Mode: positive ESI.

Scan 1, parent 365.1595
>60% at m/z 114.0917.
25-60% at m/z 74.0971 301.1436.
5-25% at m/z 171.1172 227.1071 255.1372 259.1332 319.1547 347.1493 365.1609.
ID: Precursor loses H2O to 347.1493, CH2O2 to 319.1547, CH2O2 + H2O to 301.1436. C19H25O7+; most likely C19H24O7 as [M+H]+. No structure assigned. Elutes at 5.2 min.

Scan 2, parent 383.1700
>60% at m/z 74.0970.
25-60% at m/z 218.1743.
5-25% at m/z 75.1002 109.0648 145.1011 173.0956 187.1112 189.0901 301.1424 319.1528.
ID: Ion formula probably C19H27O8+. A better scan would help confirm this. Elutes at 5.2 min.

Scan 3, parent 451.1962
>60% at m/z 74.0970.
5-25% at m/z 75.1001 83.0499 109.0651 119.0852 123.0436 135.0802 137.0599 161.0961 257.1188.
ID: Ion formula probably C23H31O9+. A better scan would help confirm this. Some main peaks are unassigned, so the spectrum may be mixed. Elutes at 5.2 min.

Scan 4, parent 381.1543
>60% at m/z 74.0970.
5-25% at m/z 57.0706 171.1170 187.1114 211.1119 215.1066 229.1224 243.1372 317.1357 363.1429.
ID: Fragment formulas: 229.1224 C15H17O2+, 215.1066 C14H15O2+, 211.1119 C15H15O+, 187.1114 C13H15O+. C19H25O8+; most likely C19H24O8 as [M+H]+. No structure assigned. Elutes at 5.3 min.

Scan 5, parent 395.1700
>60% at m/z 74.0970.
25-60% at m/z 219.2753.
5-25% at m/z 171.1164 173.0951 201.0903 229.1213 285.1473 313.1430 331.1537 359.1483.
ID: The ion is C20H27O8+. A better scan would help confirm this. Elutes at 5.3 min.

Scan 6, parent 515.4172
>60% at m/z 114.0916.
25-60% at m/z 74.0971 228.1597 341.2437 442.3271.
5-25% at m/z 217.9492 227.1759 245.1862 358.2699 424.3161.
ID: Small ions: 114.0916 C6H12NO+, 74.0971 C4H12N+. Ranked ion formulas (unconfirmed): C27H55N4O5+ 0.14. Elutes at 5.3 min.

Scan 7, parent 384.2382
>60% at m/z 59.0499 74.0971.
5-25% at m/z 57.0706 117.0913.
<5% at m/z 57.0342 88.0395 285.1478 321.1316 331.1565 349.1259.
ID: Fragment formulas: 117.0913 C6H13O2+, 74.0971 C4H12N+, 59.0499 C3H7O+. Ion formula probably C20H34NO6+. Elutes at 5.4 min.

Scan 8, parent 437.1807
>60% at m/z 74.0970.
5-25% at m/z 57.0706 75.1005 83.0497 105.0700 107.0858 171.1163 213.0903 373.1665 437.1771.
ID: Precursor loses CH2O2 + H2O to 373.1665. Ion formula probably C22H29O9+. A better scan would help confirm this. Elutes at 5.4 min.

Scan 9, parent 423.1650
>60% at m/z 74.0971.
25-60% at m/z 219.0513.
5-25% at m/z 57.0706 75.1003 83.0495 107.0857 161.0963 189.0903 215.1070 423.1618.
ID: Ion formula probably C21H27O9+. A better scan would help confirm this. Elutes at 5.4 min.

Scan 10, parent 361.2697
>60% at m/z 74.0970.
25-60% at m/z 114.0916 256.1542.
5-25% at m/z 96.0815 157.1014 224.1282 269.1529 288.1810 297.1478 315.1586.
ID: Ion formula probably C18H37N2O5+. Another ion of the same compound would help confirm this. Elutes at 5.4 min.

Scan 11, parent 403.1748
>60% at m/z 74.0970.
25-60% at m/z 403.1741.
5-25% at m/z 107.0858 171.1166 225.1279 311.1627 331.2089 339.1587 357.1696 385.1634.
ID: Precursor loses CH2O2 to 357.1696. Assigned ions: 225.1279 C16H17O+, 171.1166 C13H15+. Ion formula probably C22H27O7+. Elutes at 5.5 min.

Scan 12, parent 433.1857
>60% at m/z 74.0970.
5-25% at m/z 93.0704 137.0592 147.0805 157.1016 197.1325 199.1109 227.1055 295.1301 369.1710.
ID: Precursor loses CH2O2 + H2O to 369.1710. Ion formula probably C23H29O8+. Elutes at 5.6 min.

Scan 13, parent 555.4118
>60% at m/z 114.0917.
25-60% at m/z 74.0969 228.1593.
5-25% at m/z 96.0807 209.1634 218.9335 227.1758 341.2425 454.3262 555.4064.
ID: C29H55N4O6+; most likely C29H54N4O6 as [M+H]+. No structure assigned. A better scan would help confirm this. Elutes at 5.6 min.
Structure candidates for C29H54N4O6 [M+H]+, most likely first: CCCCC(=O)NCCCCCC(=O)NCCCCCC(=O)NCCCCCC(=O)NCCCCCC(=O)O (in silico): 0.13; none of these: 0.87

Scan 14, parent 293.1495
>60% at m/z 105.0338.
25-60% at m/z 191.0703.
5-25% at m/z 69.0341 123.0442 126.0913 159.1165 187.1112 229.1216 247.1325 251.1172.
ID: Ion formula probably C15H21N2O4+. Another ion of the same compound would help confirm this. Elutes at 5.6 min.

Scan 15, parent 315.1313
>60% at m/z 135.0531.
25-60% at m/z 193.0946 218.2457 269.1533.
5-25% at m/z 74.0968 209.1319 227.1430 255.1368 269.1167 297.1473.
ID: Small ions: 74.0968 C4H12N+. Elutes at 5.7 min.

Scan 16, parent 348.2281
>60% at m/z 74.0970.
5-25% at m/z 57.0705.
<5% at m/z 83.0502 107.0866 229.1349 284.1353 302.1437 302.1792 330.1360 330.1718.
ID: Small ions: 74.0970 C4H12N+, 57.0705 C4H9+. Ranked ion formulas (unconfirmed): C19H30N3O3+ 0.38. Elutes at 5.7 min.

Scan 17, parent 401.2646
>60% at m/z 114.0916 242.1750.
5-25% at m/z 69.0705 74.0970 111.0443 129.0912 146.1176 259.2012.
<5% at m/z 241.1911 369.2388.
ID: Main product ions: 242.1750 C13H24NO3+, 114.0916 C6H12NO+. Tentatively COC(=O)CCCCCNC(=O)CCCCC(=O)NCCCCCC(=O)OC or a related isomer (C20H36N2O6, [M+H]+). Class: Fatty Acyls. Elutes at 5.7 min.

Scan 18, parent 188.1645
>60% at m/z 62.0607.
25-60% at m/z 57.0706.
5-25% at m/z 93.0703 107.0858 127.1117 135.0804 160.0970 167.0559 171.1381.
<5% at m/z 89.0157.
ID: Precursor loses NH3 to 171.1381. Fragments: 171.1381 C10H19O2+, 127.1117 C8H15O+, 62.0607 C2H8NO+, 57.0706 C4H9+. [M+H]+ of C10H21NO2; best candidate, uncertain: NAE 8:0, CCCCCCCC(=O)NCCO. Class: Organonitrogen compounds. Elutes at 5.7 min.
Structure candidates for C10H21NO2 [M+H]+, most likely first: NAE 8:0, CCCCCCCC(=O)NCCO: 0.65; none of these: 0.35

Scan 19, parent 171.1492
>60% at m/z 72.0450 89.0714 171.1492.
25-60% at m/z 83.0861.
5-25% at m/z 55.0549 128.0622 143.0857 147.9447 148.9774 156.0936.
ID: [M+H]+ of C9H18N2O; best candidate, uncertain: 3-Cyclohexyl-1,1-dimethylurea, CN(C)C(=O)NC1CCCCC1. Elutes at 5.7 min.
Structure candidates for C9H18N2O [M+H]+, most likely first: 3-Cyclohexyl-1,1-dimethylurea, CN(C)C(=O)NC1CCCCC1: 0.54; none of these: 0.46

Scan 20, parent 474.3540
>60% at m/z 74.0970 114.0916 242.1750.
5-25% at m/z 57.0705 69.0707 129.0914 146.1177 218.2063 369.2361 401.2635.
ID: C24H48N3O6+; most likely C24H44N2O6 as [M+NH4]+. No structure assigned. Elutes at 5.7 min.

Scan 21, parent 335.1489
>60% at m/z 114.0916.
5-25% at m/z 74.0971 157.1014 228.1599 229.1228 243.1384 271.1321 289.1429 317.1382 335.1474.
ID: Fragments: 243.1384 C16H19O2+, 229.1228 C15H17O2+, 157.1014 C12H13+. The ion is C18H23O6+. Some main peaks are unassigned, so the spectrum may be mixed. Elutes at 5.8 min.

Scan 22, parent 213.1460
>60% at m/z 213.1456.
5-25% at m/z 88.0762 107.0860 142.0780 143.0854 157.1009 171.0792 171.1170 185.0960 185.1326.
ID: The ion is C10H22NaO3+. Another ion of the same compound would help confirm this. Elutes at 5.8 min.

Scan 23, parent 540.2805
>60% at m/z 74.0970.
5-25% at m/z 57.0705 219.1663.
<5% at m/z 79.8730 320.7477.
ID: Small ions: 74.0970 C4H12N+, 57.0705 C4H9+. Elutes at 5.8 min.

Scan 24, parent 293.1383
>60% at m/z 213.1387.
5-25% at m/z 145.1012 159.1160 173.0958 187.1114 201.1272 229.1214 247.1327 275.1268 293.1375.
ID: Precursor loses CH2O2 to 247.1327. The ion is C16H21O5+. A better scan would help confirm this. Elutes at 5.8 min.

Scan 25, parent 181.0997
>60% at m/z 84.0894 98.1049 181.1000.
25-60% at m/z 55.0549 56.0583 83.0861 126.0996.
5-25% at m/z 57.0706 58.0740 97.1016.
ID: Small ions: 83.0861 C6H11+. Elutes at 5.8 min.

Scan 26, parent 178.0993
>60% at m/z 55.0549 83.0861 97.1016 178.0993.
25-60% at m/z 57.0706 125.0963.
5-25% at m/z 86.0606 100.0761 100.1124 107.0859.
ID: C8H17ClNO+; most likely C8H16ClNO as [M+H]+. No structure assigned. Elutes at 5.9 min.
Structure candidates for C8H16ClNO [M+H]+, most likely first: 8-chlorooctanamide, NC(=O)CCCCCCCCl: 0.34; 3-chlorooctanamide, CCCCCC(Cl)CC(N)=O: 0.06; none of these: 0.60

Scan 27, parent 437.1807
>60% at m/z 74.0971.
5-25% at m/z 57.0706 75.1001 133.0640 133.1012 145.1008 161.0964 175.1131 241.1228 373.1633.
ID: Ion formula probably C22H29O9+. A better scan would help confirm this. Some main peaks are unassigned, so the spectrum may be mixed. Elutes at 5.9 min.

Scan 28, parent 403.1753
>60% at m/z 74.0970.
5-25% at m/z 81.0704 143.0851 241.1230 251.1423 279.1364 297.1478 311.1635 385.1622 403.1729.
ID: The ion is C22H27O7+. A better scan would help confirm this. Some main peaks are unassigned, so the spectrum may be mixed. Elutes at 5.9 min.

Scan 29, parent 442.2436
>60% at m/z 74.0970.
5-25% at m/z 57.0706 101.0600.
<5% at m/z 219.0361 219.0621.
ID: Ion formula probably C22H36NO8+. Elutes at 5.9 min.

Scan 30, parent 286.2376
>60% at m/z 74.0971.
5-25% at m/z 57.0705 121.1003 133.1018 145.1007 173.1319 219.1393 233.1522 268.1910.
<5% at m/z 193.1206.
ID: C16H32NO3+; most likely C16H31NO3 as [M+H]+. No structure assigned. A better scan would help confirm this. Elutes at 5.9 min.

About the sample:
Source given for the study: environmental samples
Instrument: Q Exactive
Study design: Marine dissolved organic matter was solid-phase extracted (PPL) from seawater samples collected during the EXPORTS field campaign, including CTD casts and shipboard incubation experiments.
Sample: material: seawater dissolved organic matter (PPL extract); method: LC-MS/MS positive mode, Q Exactive; setting: CTD cast seawater
Data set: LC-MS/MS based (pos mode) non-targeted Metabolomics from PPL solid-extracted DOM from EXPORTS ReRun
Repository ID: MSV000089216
